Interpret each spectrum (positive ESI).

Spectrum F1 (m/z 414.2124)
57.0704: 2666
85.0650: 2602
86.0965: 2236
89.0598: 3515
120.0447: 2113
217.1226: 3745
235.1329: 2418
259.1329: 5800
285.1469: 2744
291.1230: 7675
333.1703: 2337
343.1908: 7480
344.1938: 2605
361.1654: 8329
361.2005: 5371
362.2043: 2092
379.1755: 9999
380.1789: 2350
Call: Ion formula probably C20H32NO8+. Elutes at 2.9 min.
Assigned peaks: m/z 57.0704 C4H9+; m/z 85.0650 C5H9O+; m/z 89.0598 C4H9O2+; m/z 217.1226 C14H17O2+; m/z 235.1329 C14H19O3+; m/z 333.1703 C19H25O5+; m/z 361.1654 C20H25O6+; m/z 379.1755 C20H27O7+

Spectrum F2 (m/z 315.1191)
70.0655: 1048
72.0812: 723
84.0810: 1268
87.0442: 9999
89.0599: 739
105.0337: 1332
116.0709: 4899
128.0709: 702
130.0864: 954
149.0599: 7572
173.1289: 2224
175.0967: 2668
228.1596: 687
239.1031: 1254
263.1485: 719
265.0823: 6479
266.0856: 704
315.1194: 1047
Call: C13H19N2O7+; most likely C13H18N2O7 as [M+H]+. No structure assigned. This scan alone may not settle the call. Elutes at 1.3 min.
Possible structures for C13H18N2O7 [M+H]+ (probability): COC1=C(NC(CO)C(=O)O)C=C(CO)CC1=NCC(=O)O (in silico): 0.10; none of these: 0.90
Assigned peaks: m/z 70.0655 C4H8N+; m/z 72.0812 C4H10N+; m/z 84.0810 C5H10N+; m/z 87.0442 C4H7O2+; m/z 89.0599 C4H9O2+; m/z 105.0337 C7H5O+; m/z 116.0709 C5H10NO2+; m/z 128.0709 C6H10NO2+; m/z 130.0864 C6H12NO2+; m/z 149.0599 C9H9O2+; m/z 175.0967 C8H15O4+; m/z 239.1031 C11H15N2O4+; m/z 265.0823 C12H13N2O5+; m/z 315.1194 C13H19N2O7+ precursor

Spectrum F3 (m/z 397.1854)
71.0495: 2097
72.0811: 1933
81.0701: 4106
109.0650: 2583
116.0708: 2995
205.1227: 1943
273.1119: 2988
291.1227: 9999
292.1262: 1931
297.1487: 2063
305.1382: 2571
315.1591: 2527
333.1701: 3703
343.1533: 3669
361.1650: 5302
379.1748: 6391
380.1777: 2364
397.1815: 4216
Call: Losses from the precursor: H2O to 379.1748, 2 H2O to 361.1650, 3 H2O to 343.1533, CH2O2 + H2O to 333.1701. Fragments with one fitting formula: 116.0708 C5H10NO2+, 109.0650 C7H9O+, 81.0701 C6H9+, 72.0811 C4H10N+, 71.0495 C4H7O+. Candidate ion formulas, none certain: C19H26N4NaO4+, score 0.14. Elutes at 2.9 min.

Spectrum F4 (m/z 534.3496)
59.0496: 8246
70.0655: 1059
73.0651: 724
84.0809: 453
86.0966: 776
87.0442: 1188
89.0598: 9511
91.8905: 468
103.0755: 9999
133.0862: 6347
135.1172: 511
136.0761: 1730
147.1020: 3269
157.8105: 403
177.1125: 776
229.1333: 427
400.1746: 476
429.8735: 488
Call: Likely COCCOCCOCCOCCOCCOCCOCCOCCOCCOCCOCCO (C23H48O12, [M+NH4]+). Elutes at 2.9 min.
Possible structures for C23H48O12 [M+NH4]+ (probability): COCCOCCOCCOCCOCCOCCOCCOCCOCCOCCOCCO: 0.71; none of these: 0.29
Assigned peaks: m/z 59.0496 C3H7O+; m/z 73.0651 C4H9O+; m/z 87.0442 C4H7O2+; m/z 89.0598 C4H9O2+; m/z 103.0755 C5H11O2+ (*CCOCCOC); m/z 133.0862 C6H13O3+; m/z 135.1172 C10H15+; m/z 147.1020 C7H15O3+ (*CCOCCOCCOC); m/z 177.1125 C8H17O4+

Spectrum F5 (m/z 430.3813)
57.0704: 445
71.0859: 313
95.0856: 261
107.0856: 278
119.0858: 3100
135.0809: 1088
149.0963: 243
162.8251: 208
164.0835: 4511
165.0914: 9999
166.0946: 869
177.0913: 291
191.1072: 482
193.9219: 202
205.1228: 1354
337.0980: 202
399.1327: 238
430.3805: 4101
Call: Fragments with one fitting formula: 135.0809 C9H11O+, 119.0858 C9H11+. Elutes at 7.7 min.

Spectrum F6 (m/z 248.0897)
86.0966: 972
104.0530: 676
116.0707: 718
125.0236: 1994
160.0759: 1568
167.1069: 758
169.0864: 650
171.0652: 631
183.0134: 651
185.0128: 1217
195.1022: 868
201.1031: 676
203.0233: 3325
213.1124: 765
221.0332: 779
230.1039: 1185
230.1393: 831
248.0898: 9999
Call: Ion formula probably C11H15NNaO4+. Elutes at 0.9 min.
Possible structures for C11H15NO4 [M+Na]+ (probability): Etilevodopa, CCOC(=O)C(N)Cc1ccc(O)c(O)c1: 0.25; none of these: 0.75
Assigned peaks: m/z 86.0966 C5H12N+; m/z 116.0707 C5H10NO2+; m/z 125.0236 C6H5O3+; m/z 160.0759 C10H10NO+; m/z 167.1069 C10H15O2+; m/z 169.0864 C9H13O3+; m/z 171.0652 C8H11O4+; m/z 195.1022 C11H15O3+; m/z 248.0898 C11H15NNaO4+ precursor

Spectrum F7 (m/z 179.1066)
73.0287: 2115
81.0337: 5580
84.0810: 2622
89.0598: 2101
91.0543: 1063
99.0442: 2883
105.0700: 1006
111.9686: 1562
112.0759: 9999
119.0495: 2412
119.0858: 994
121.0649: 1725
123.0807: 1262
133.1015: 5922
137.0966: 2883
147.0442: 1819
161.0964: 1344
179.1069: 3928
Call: Losses from the precursor: H2O to 161.0964, C2H2O to 137.0966, CH2O2 to 133.1015. Fragments with one fitting formula: 137.0966 C9H13O+, 133.1015 C10H13+, 123.0807 C8H11O+, 121.0649 C8H9O+, 119.0858 C9H11+, 112.0759 C6H10NO+, 105.0700 C8H9+, 99.0442 C5H7O2+, 91.0543 C7H7+, 84.0810 C5H10N+, 81.0337 C5H5O+, 73.0287 C3H5O2+. Elutes at 3.1 min.

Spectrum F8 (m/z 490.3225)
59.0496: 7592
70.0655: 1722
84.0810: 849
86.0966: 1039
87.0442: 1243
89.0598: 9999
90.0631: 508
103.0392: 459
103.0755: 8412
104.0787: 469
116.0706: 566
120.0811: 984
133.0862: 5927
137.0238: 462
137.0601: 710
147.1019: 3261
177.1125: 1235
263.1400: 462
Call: Likely COCCOCCOCCOCCOCCOCCOCCOCCOCCOCCO (C21H44O11, [M+NH4]+). Likely class: Organooxygen compounds. Elutes at 2.8 min.
Possible structures for C21H44O11 [M+NH4]+ (probability): COCCOCCOCCOCCOCCOCCOCCOCCOCCOCCO: 0.71; none of these: 0.29
Assigned peaks: m/z 59.0496 C3H7O+; m/z 87.0442 C4H7O2+; m/z 89.0598 C4H9O2+; m/z 103.0392 C4H7O3+; m/z 103.0755 C5H11O2+ (*CCOCCOC); m/z 133.0862 C6H13O3+; m/z 137.0238 C7H5O3+; m/z 137.0601 C8H9O2+; m/z 147.1019 C7H15O3+ (*CCOCCOCCOC); m/z 177.1125 C8H17O4+

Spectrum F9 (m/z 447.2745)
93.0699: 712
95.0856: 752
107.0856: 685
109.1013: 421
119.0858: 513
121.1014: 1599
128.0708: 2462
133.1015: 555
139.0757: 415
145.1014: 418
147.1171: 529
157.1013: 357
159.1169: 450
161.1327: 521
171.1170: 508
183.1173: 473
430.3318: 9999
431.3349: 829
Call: Ion formula probably C26H39O6+. Some main peaks are unassigned, so the spectrum may be mixed. Elutes at 3.4 min.

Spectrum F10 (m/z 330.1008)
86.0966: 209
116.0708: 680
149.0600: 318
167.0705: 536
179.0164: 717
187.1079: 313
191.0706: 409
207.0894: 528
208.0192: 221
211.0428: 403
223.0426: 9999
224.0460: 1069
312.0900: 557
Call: Candidate ion formulas, none certain: C14H20NO6S+, score 0.57; C16H17N3O3P+, score 0.12. The first would be C14H19NO6S as [M+H]+. If C14H20NO6S+: peaks explained: 312.0900 C14H18NO5S+, 223.0426 C11H11O3S+, 211.0428 C10H11O3S+, 191.0706 C11H11O3+, 179.0164 C9H7O2S+, 167.0705 C9H11O3+, 116.0708 C5H10NO2+. Elutes at 0.7 min.

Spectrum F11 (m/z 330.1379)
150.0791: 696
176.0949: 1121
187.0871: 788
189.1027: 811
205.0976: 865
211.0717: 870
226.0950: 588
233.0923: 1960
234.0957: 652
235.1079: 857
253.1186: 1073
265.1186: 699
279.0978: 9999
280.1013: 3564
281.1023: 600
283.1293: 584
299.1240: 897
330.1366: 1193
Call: C14H21N2O7+; most likely C14H20N2O7 as [M+H]+. No structure assigned. The selected precursor is its M+1 isotope peak. Elutes at 2.2 min.

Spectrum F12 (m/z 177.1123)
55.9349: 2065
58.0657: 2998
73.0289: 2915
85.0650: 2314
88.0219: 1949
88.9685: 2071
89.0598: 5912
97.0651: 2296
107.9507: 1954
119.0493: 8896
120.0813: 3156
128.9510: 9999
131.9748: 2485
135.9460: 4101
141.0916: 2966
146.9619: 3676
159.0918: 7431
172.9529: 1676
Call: Possibly a dimer of the ion at 89.0598. Losses from the precursor: 2 H2O to 141.0916. Fragments with one fitting formula: 120.0813 C8H10N+, 89.0598 C4H9O2+, 85.0650 C5H9O+, 73.0289 C3H5O2+, 58.0657 C3H8N+. Elutes at 1.0 min.

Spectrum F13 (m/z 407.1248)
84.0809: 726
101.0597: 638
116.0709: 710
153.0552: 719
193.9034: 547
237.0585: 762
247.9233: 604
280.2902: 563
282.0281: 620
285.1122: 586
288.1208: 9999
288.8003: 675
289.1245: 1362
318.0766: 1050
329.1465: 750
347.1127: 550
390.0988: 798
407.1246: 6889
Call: Ion formula probably C17H24N2NaO6S+. This ion alone may not settle the call. Elutes at 2.0 min.
Assigned peaks: m/z 84.0809 C5H10N+; m/z 101.0597 C5H9O2+; m/z 116.0709 C5H10NO2+; m/z 153.0552 C8H9O3+; m/z 237.0585 C12H13O3S+; m/z 285.1122 C9H21N2O6S+; m/z 288.1208 C14H19NNaO4+; m/z 318.0766 C14H17NNaO4S+; m/z 329.1465 C16H22N2NaO4+; m/z 390.0988 C17H21NNaO6S+; m/z 407.1246 C17H24N2NaO6S+ precursor

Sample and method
Sample origin: Homo sapiens
MS platform: Q Exactive
Study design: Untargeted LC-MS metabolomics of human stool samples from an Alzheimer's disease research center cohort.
This injection: material: stool
Project: U19 Stanford ADRC Samples
Keywords: metabolomics, stool samples
